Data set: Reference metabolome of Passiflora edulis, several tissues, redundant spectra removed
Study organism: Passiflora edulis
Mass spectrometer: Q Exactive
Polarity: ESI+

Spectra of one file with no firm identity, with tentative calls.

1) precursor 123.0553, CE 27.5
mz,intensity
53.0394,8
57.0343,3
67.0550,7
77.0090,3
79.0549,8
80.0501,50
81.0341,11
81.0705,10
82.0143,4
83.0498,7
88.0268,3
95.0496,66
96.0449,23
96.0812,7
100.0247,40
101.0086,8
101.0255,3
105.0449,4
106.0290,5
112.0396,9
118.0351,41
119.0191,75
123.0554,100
[M+H]+ of C6H6N2O, probably Nicotinamide, NC(=O)c1cccnc1.

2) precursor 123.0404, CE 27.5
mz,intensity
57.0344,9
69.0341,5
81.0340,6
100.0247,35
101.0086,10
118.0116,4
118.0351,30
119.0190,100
Probably not a sample metabolite as such: magnesium adduct ion, MgC4H7N2O+.

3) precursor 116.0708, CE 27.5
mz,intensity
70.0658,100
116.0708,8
C5H9NO2, seen as [M+H]+; assigned to Proline, O=C(O)C1CCCN1. Class: Carboxylic acids and derivatives.
Chance of each structure for C5H9NO2 [M+H]+: Proline, O=C(O)C1CCCN1 0.92 | other 0.08
Assigned peaks: 70.0658 C4H8N+ pyrrolinium (proline/pyrrolidine immonium) | 116.0708 precursor

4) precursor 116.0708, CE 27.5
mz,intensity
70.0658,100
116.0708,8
C5H9NO2, seen as [M+H]+; assigned to Proline, O=C(O)C1CCCN1. Class: Carboxylic acids and derivatives.
Chance of each structure for C5H9NO2 [M+H]+: Proline, O=C(O)C1CCCN1 0.92 | other 0.08
Assigned peaks: 70.0658 C4H8N+ pyrrolinium (proline/pyrrolidine immonium) | 116.0708 precursor

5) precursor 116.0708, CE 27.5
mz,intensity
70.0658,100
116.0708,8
C5H9NO2, seen as [M+H]+; assigned to Proline, O=C(O)C1CCCN1. Class: Carboxylic acids and derivatives.
Chance of each structure for C5H9NO2 [M+H]+: Proline, O=C(O)C1CCCN1 0.92 | other 0.08
Assigned peaks: 70.0658 C4H8N+ pyrrolinium (proline/pyrrolidine immonium) | 116.0708 precursor

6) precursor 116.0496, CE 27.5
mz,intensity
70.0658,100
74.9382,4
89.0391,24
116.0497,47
Ion formula C8H6N+; adduct and structure open. Some main peaks are unassigned, so the spectrum may be mixed.

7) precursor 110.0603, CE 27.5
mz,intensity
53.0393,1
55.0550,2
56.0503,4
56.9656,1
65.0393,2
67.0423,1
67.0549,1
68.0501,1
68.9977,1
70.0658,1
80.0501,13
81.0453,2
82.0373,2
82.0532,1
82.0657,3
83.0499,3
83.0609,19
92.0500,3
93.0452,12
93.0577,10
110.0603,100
Tentative composition C6H8NO+. This spectrum alone may not be enough to confirm it.
Assigned peaks: 53.0393 C4H5+ (C2H3NO lost) | 55.0550 C4H7+ (C2HNO lost) | 56.0503 C3H6N+ (C3H2O lost) | 65.0393 C5H5+ (CH3NO lost) | 67.0549 C5H7+ (HNCO lost) | 68.0501 C4H6N+ (C2H2O lost) | 80.0501 C5H6N+ (CH2O lost) | 82.0657 C5H8N+ (CO lost) | 83.0499 C5H7O+ (HCN lost) | 92.0500 C6H6N+ (H2O lost) | 93.0577 C6H7N+• | 110.0603 precursor

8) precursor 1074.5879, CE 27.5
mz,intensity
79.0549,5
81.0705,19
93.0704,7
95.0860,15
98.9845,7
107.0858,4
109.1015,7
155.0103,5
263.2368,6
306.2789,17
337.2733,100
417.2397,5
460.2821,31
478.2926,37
Fragments with one fitting formula: 109.1015 C8H13+, 95.0860 C7H11+, 93.0704 C7H9+, 81.0705 C6H9+, 79.0549 C6H7+.

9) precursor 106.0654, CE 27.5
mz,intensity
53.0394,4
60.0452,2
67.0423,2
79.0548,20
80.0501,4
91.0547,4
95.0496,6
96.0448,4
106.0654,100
Likely formula C7H7N ([M+H]+, ion C7H8N+).
Assigned peaks: 53.0394 C4H5+ (C3H3N lost) | 79.0548 C6H7+ (HCN lost) | 80.0501 C5H6N+ (C2H2 lost) | 106.0654 precursor

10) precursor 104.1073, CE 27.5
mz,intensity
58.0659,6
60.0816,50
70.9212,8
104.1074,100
Tentative composition C5H14NO+.
Assigned peaks: 58.0659 C3H8N+ (C2H6O lost) | 60.0816 C3H10N+ (C2H4O lost) | 104.1074 precursor

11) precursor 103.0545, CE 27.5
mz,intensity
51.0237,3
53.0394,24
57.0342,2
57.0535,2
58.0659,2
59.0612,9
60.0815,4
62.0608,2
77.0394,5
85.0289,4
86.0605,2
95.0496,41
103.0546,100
Tentative composition C8H7+. This spectrum alone may not be enough to confirm it.

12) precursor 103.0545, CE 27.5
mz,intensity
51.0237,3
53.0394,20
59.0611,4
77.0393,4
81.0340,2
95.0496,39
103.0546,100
Tentative composition C8H7+. This spectrum alone may not be enough to confirm it.

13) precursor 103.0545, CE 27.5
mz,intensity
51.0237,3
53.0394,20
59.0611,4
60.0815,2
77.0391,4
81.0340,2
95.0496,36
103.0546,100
Ion formula C8H7+; adduct and structure open.

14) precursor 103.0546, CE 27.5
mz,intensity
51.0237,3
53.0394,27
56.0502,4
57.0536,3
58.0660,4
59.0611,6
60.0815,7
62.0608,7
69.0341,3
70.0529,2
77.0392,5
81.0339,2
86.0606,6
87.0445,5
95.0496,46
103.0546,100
Fragments with one fitting formula: 77.0392 C6H5+.

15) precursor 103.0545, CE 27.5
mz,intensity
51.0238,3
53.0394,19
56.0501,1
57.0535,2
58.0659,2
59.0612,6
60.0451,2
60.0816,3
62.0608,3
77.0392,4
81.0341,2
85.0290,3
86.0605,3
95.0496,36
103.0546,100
Tentative composition C8H7+. This spectrum alone may not be enough to confirm it.

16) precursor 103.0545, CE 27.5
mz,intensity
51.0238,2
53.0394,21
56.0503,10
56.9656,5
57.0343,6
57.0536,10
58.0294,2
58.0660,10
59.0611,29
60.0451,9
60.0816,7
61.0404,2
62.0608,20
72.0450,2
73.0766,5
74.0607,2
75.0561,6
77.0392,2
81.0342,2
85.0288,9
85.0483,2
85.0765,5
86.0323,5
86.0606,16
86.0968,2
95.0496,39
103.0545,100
Tentative composition C8H7+. This spectrum alone may not be enough to confirm it.

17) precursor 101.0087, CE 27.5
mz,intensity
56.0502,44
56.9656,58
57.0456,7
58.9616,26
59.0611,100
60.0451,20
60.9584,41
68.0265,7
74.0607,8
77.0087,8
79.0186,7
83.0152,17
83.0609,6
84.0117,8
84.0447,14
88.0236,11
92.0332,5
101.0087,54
Mass differences fit C3H6 to 58.9616.

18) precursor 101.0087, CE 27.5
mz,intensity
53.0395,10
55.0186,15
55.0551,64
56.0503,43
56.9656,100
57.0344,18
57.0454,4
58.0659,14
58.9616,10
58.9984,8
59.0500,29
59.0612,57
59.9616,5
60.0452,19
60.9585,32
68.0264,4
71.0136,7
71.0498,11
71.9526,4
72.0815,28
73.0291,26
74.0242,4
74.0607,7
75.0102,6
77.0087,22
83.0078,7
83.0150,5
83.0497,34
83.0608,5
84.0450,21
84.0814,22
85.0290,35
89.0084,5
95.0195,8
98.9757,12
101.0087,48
Mass differences fit C3H6 to 58.9616.
